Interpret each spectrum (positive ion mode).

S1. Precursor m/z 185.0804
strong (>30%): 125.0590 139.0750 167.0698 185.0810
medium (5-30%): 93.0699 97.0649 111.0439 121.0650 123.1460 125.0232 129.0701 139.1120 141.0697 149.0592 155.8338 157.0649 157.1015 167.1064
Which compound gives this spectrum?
Likely formula C9H12O4 ([M+H]+, ion C9H13O4+). Confidence 0.85. tR 88 s.

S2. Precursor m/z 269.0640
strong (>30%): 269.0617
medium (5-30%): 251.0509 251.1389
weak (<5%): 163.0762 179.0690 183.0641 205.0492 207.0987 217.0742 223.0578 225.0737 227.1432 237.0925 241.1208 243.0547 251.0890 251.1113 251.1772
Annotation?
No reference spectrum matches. No formula scored well. Losses from the precursor: CO2 to 225.0737, CH2O2 to 223.0578, C3H2O3 to 183.0641. tR 110 s.

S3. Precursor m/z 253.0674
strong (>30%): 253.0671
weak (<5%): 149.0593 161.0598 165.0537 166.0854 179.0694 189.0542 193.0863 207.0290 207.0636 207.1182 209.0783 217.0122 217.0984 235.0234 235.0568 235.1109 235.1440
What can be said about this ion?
Likely formula C10H14O6 ([M+Na]+, ion C10H14NaO6+). tR 115 s.

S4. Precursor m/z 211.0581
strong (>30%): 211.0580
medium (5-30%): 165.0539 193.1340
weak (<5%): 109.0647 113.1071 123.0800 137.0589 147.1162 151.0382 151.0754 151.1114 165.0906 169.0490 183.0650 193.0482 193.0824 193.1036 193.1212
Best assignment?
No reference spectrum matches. No formula scored well. Losses from the precursor: H2O to 193.0482, CH2O2 to 165.0539, C2H4O2 to 151.0382, C2H2O3 to 137.0589. Fragments with one fitting formula: 169.0490 C8H9O4+, 123.0800 C8H11O+, 109.0647 C7H9O+. tR 103 s.

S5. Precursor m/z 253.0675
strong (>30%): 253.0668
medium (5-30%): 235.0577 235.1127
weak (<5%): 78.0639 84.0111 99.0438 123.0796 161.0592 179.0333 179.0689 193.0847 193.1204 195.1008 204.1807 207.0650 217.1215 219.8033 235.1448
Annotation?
Tentative composition C10H14NaO6+. This scan alone may not settle the call. tR 76 s.

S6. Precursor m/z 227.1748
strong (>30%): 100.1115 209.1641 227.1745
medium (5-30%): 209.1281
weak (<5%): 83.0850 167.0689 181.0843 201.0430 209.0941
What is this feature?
Tentatively 1,8-diazacyclotetradecane-2,7-dione, O=C1CCCCC(=O)NCCCCCCN1 (C12H22N2O2, [M+H]+). Confidence 0.62. tR 79 s.
Ranked candidates for C12H22N2O2 [M+H]+: 1,8-diazacyclotetradecane-2,7-dione, O=C1CCCCC(=O)NCCCCCCN1 (0.62) | not listed (0.38)

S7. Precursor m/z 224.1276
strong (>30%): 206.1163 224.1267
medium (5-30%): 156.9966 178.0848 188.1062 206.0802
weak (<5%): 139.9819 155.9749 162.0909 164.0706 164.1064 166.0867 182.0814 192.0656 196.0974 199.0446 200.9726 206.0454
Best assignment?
The ion is C12H18NO3+. This scan alone may not settle the call. Confidence 0.98. tR 77 s.

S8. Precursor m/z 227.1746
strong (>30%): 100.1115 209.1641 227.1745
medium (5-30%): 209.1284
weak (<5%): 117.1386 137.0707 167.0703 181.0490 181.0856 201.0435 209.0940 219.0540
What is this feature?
Tentatively 1,8-diazacyclotetradecane-2,7-dione, O=C1CCCCC(=O)NCCCCCCN1 (C12H22N2O2, [M+H]+). Confidence 0.62. tR 81 s.
Ranked candidates for C12H22N2O2 [M+H]+: 1,8-diazacyclotetradecane-2,7-dione, O=C1CCCCC(=O)NCCCCCCN1 (0.62) | not listed (0.38)

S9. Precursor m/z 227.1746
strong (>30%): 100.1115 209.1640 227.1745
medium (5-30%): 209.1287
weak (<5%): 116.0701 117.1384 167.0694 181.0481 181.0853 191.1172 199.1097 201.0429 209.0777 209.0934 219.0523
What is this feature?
Likely formula C12H22N2O2 ([M+H]+, ion C12H23N2O2+). This scan alone may not settle the call. Confidence 0.71. tR 92 s.

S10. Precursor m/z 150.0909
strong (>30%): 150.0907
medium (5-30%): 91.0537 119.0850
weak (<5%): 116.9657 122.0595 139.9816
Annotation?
The ion is C9H12NO+. tR 120 s.

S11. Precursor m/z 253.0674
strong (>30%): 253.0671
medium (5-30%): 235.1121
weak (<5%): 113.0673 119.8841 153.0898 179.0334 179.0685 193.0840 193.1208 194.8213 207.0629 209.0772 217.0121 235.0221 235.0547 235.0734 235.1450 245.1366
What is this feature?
Tentative composition C10H14NaO6+. This scan alone may not settle the call. tR 91 s.

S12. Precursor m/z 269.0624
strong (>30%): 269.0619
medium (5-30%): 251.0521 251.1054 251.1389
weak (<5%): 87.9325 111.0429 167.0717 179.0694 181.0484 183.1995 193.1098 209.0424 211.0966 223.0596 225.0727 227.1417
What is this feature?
Tentative composition C10H14NaO7+. tR 89 s.

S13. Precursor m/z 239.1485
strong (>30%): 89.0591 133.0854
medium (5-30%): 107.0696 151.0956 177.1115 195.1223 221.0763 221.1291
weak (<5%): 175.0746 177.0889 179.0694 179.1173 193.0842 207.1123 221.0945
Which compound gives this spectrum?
[M+H]+ of C10H22O6, probably pentaethylene glycol, OCCOCCOCCOCCOCCO. Confidence 0.82. tR 132 s.
Ranked candidates for C10H22O6 [M+H]+: pentaethylene glycol, OCCOCCOCCOCCOCCO (0.82) | not listed (0.18)

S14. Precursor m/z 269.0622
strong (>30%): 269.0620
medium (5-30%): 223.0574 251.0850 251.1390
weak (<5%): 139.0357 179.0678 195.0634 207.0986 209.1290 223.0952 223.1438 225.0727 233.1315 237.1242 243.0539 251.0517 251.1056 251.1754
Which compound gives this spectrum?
Tentative composition C10H14NaO7+. This scan alone may not settle the call. tR 123 s.

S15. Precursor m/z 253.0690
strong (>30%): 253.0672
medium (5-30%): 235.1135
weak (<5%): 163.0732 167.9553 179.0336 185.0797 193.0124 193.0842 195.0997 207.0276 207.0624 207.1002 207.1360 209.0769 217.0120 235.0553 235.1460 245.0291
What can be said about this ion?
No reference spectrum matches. No formula scored well. Losses from the precursor: CH2O2 to 207.0624, C2H6O to 207.0276. tR 101 s.

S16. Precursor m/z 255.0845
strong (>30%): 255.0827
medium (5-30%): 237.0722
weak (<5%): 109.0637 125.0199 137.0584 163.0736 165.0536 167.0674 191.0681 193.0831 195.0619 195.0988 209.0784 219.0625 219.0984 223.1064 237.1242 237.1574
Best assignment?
Tentative composition C10H16NaO6+. Confidence 0.77. tR 139 s.

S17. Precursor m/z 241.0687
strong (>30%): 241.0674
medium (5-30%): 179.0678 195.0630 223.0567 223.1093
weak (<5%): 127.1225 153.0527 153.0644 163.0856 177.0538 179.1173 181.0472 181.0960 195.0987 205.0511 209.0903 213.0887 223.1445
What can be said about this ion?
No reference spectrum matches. No formula scored well. Losses from the precursor: CH2O2 to 195.0630. tR 106 s.

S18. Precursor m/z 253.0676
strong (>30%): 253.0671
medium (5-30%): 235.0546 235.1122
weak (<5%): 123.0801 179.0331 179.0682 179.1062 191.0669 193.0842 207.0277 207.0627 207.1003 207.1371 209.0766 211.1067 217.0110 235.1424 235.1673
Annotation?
Tentative composition C10H14NaO6+. This scan alone may not settle the call. tR 88 s.

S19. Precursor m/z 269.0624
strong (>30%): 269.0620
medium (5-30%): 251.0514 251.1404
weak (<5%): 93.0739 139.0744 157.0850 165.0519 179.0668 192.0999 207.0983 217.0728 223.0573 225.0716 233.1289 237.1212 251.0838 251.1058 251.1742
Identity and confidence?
The ion is C10H14NaO7+. This scan alone may not settle the call. tR 108 s.

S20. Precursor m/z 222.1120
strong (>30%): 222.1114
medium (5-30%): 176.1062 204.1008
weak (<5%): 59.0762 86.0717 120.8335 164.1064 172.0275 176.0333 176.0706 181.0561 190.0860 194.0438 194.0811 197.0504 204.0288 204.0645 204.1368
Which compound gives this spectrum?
Likely formula C12H15NO3 ([M+H]+, ion C12H16NO3+). This scan alone may not settle the call. Confidence 0.86. tR 71 s.

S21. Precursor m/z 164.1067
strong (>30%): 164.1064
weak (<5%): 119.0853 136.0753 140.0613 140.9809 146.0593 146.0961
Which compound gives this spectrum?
Likely formula C10H13NO ([M+H]+, ion C10H14NO+). tR 71 s.

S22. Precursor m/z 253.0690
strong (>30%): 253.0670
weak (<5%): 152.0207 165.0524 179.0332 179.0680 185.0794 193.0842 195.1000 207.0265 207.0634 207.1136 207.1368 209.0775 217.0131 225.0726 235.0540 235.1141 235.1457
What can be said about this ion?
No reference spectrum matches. No formula scored well. Losses from the precursor: CH2O2 to 207.0634, C2H6O to 207.0265, C2H2O3 to 179.0680. tR 104 s.

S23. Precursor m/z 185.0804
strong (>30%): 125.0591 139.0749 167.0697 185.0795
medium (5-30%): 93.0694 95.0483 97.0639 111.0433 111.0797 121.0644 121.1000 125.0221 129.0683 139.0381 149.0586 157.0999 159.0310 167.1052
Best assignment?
Likely formula C9H12O4 ([M+H]+, ion C9H13O4+). Confidence 0.84. tR 107 s.

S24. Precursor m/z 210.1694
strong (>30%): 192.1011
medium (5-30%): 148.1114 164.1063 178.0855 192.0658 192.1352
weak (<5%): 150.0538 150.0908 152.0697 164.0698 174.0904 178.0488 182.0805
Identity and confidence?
The ion is C9H24NO4+. Another ion of the same compound would help confirm this. tR 113 s.

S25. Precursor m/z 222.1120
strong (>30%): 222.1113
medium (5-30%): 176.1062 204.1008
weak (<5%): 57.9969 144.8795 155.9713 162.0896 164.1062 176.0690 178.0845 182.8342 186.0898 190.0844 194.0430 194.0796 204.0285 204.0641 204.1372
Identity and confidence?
Likely formula C12H15NO3 ([M+H]+, ion C12H16NO3+). This scan alone may not settle the call. Confidence 0.86. tR 73 s.

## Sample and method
Source given for the study: environmental samples
Instrument: LTQ Orbitrap Elite
Material: sea spray aerosol on filter
Project: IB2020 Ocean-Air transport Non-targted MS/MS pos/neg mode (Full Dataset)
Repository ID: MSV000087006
